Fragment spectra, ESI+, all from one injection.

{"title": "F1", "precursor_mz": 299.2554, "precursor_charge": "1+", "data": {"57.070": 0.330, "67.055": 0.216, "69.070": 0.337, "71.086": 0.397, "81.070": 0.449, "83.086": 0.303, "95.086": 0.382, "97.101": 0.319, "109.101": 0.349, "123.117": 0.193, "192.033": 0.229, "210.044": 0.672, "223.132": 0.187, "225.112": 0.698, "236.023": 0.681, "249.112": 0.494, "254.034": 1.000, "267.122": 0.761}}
Low-mass fragments fit 97.101 C7H13+, 95.086 C7H11+, 83.086 C6H11+, 81.070 C6H9+, 71.086 C5H11+, 69.070 C5H9+, 67.055 C5H7+, 57.070 C4H9+. Retention 273 s.

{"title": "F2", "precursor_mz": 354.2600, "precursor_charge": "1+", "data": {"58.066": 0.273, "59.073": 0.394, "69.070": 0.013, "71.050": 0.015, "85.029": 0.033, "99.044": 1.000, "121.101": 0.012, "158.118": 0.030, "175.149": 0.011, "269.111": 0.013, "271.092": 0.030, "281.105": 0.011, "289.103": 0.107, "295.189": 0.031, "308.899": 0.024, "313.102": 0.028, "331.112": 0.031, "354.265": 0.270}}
Low-mass fragments fit 99.044 C5H7O2+, 58.066 C3H8N+. Retention 274 s.

{"title": "F3", "precursor_mz": 185.1287, "precursor_charge": "1+", "data": {"81.070": 0.015, "83.086": [0.048, "C6H11+"], "84.960": 0.162, "98.060": [0.056, "C5H8NO+ (C4H9NO lost)"], "100.076": [0.066, "C5H10NO+ (C4H7NO lost)"], "102.970": 0.043, "109.065": [0.051, "C7H9O+ (C2H8N2O lost)"], "117.980": 0.016, "120.981": 0.023, "121.101": 0.012, "125.107": [0.267, "C7H13N2+ (C2H4O2 lost)"], "126.091": [1.000, "C7H12NO+ (C2H5NO lost)"], "127.094": 0.021, "134.012": 0.012, "143.118": [0.130, "C7H15N2O+ (C2H2O lost)"], "143.997": 0.032, "162.008": 0.035, "185.128": [0.195, "C9H17N2O2+ precursor"]}}
Likely formula C9H16N2O2 ([M+H]+, ion C9H17N2O2+). Retention 277 s.
Chance of each structure for C9H16N2O2 [M+H]+: N-[3-(2-oxopyrrolidin-1-yl)propyl]acetamide, CC(=O)NCCCN1CCCC1=O (0.51); none of these (0.49)

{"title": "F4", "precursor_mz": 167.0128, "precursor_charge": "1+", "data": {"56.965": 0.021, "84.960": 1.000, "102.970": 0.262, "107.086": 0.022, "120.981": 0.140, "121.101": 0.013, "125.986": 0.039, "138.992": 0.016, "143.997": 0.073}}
Reads as inorganic or metal-containing ion. Retention 273 s.

{"title": "F5", "precursor_mz": 619.3467, "precursor_charge": "1+", "data": {"59.050": 0.015, "148.074": [0.188, "C7H11NNaO+"], "184.074": 0.019, "202.084": [0.765, "C10H13NNaO2+"], "203.087": 0.018, "283.178": 0.013, "315.167": 1.000, "316.171": 0.055, "327.168": 0.240, "328.172": 0.020, "619.346": [0.059, "C33H48N4NaO6+ precursor"]}}
Likely Stercobilinogen, CCC1C(=O)NC(Cc2[nH]c(Cc3[nH]c(CC4NC(=O)C(C)C4CC)c(C)c3CCC(=O)O)c(CCC(=O)O)c2C)C1C (C33H48N4O6, [M+Na]+). Retention 271 s.
Chance of each structure for C33H48N4O6 [M+Na]+: Stercobilinogen, CCC1C(=O)NC(Cc2[nH]c(Cc3[nH]c(CC4NC(=O)C(C)C4CC)c(C)c3CCC(=O)O)c(CCC(=O)O)c2C)C1C (0.77); none of these (0.23)

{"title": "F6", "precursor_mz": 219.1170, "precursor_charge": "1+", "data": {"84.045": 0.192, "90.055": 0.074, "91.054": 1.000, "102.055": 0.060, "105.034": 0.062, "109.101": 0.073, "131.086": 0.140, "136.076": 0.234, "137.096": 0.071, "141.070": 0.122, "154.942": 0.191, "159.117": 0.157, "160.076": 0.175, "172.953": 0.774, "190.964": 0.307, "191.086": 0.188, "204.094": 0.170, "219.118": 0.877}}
The ion is C17H15+. Another ion of the same compound would help confirm this. Retention 270 s.

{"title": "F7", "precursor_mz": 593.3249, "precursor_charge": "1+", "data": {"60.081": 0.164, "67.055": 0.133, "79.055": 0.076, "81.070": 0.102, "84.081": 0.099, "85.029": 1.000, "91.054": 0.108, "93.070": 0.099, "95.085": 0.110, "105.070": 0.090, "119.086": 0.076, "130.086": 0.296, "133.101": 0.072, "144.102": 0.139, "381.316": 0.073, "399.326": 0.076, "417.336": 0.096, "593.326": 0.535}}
Low-mass fragments fit 144.102 C7H14NO2+, 133.101 C10H13+, 119.086 C9H11+, 105.070 C8H9+, 95.085 C7H11+, 93.070 C7H9+, 91.054 C7H7+, 85.029 C4H5O2+, 84.081 C5H10N+, 81.070 C6H9+, 79.055 C6H7+, 67.055 C5H7+, 60.081 C3H10N+. Candidate ion formulas, none certain: C31H49N2O7S+ (score 0.14, explains 100%). Retention 275 s.

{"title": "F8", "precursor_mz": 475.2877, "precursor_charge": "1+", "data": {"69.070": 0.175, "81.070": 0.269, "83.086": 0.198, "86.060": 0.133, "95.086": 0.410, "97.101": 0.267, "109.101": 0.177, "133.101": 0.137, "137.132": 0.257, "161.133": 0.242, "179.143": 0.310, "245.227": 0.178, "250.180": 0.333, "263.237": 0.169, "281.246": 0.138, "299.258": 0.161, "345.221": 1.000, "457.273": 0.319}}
Neutral losses: C6H8O6 to 299.258. Low-mass fragments fit 161.133 C12H17+, 137.132 C10H17+, 133.101 C10H13+, 109.101 C8H13+, 97.101 C7H13+, 95.086 C7H11+, 86.060 C4H8NO+, 83.086 C6H11+, 81.070 C6H9+, 69.070 C5H9+. Retention 272 s.

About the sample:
Source: Homo sapiens
Acquired on: Q Exactive
Study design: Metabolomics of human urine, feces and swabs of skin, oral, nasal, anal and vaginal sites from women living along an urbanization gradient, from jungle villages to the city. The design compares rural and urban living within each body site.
Sample: clinical group: healthy; method: C18 positive ESI, Q Exactive; material: urine; extract: methanol
Dataset: Amerindians UrbanizationGradient
Repository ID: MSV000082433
